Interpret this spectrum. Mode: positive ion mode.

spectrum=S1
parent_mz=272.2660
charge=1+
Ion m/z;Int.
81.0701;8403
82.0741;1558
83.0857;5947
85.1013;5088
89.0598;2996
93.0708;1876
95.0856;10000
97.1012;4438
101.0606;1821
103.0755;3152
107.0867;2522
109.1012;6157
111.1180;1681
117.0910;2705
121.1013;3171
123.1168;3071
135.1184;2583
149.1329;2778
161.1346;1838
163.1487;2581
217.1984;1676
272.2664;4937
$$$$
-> Ion C17H35O2+, likely [M+H]+ of C17H34O2; structure open. Likely class: Fatty Acyls. The selected precursor is its M+1 isotope peak. Estimated probability 0.90. RT = 0.4 min

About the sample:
Organisms in the study include: Homo sapiens, Propionibacterium acnes
Instrument: Q Exactive
Preparation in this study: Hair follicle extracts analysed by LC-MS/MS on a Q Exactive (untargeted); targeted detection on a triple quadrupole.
Study design: Hair follicle extracts were analysed to detect propimycin, a cyclic peptide potentially produced by Propionibacterium acnes in skin pores. Untargeted LC-MS was combined with targeted analysis. Samples include patient follicle extracts, colony samples, blanks and standards.
Project: hair follicles propimycin detection
Repository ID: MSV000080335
